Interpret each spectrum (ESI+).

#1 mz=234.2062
	58.0655: I = 4 C3H8N+ loss of C9H20O3
	58.9609: I = 4
	74.0601: I = 8 C3H8NO+ loss of C9H20O2
	84.9598: I = 10
	93.8999: I = 4
	99.9870: I = 5
	117.9975: I = 7
	120.0813: I = 5
	122.0363: I = 5
	122.0810: I = 8 C4H12NO3+ loss of C8H16
	186.1851: I = 51 C11H24NO+ loss of CH4O2
	210.9505: I = 33
	228.9616: I = 17
	234.2062: I = 100 C12H28NO3+ precursor
Result: Ion formula probably C12H28NO3+. A better scan would help confirm this. RT = 276 s.
Possible structures for C12H24O3 [M+NH4]+ (probability): 0.30 12-Hydroxy lauric acid, O=C(O)CCCCCCCCCCCO | 0.07 11-methoxyundecanoic acid, COCCCCCCCCCCC(=O)O | 0.03 methyl 11-hydroxyundecanoate, COC(=O)CCCCCCCCCCO | 0.60 other

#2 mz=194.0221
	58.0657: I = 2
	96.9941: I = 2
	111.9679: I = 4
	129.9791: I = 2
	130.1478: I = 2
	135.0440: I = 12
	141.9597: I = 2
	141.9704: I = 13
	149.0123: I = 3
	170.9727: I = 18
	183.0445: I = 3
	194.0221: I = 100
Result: Likely inorganic or metal-containing ion. RT = 26 s

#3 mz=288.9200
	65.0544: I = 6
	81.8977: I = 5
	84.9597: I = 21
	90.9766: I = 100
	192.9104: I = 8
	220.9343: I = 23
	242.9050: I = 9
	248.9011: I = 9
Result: Likely inorganic or metal-containing ion. RT = 218 s

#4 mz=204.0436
	81.0449: I = 3 C4H5N2+ loss of C2H5NO3S
	84.9600: I = 1
	95.0601: I = 6 C5H7N2+ loss of CH3NO3S
	116.9659: I = 1
	122.0710: I = 10 C6H8N3+ loss of H2O3S
	124.0867: I = 11 C6H10N3+ loss of SO3
	125.0710: I = 1 C6H9N2O+ loss of HNO2S
	127.0401: I = 1
	139.9819: I = 12
	162.9997: I = 1
	186.0324: I = 1 C6H8N3O2S+ loss of H2O
	204.0436: I = 100 C6H10N3O3S+ precursor
Result: C6H10N3O3S+; most likely C6H9N3O3S as [M+H]+. No structure assigned. RT = 225 s.
Possible structures for C6H9N3O3S [M+H]+ (probability): 0.06 (4-amino-2-methylpyrimidin-5-yl)methanesulfonic acid, Cc1ncc(CS(=O)(=O)O)c(N)n1 | 0.06 (4,6-dimethylpyrimidin-2-yl)sulfamic acid, Cc1cc(C)nc(NS(=O)(=O)O)n1 | 0.88 other

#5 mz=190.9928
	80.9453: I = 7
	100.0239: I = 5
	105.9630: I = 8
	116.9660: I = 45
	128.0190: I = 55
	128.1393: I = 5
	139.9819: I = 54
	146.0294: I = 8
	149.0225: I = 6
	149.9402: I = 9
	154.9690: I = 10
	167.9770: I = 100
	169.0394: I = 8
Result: Likely inorganic or metal-containing ion. RT = 203 s

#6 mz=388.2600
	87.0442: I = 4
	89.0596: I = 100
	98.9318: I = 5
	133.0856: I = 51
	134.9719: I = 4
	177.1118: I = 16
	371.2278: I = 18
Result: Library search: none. Formula candidates: C20H39NO4P+, score 0.12. RT = 226 s

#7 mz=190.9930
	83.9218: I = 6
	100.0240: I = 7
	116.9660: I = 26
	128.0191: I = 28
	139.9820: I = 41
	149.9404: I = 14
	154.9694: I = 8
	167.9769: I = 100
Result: Likely inorganic or metal-containing ion. RT = 121 s

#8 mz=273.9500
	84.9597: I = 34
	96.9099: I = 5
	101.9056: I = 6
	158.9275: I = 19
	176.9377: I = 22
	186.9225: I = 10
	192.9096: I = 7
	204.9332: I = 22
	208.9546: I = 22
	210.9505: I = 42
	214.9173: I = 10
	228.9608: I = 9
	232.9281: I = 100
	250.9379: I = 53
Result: Likely inorganic or metal-containing ion. RT = 242 s

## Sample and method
Source given for the study: food fermentation metagenome
Acquired on: Q Exactive
Preparation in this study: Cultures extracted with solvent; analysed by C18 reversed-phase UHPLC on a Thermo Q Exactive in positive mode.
Method: C18 RP-UHPLC positive, Q Exactive
Title: cheese cultures - Jan 2018
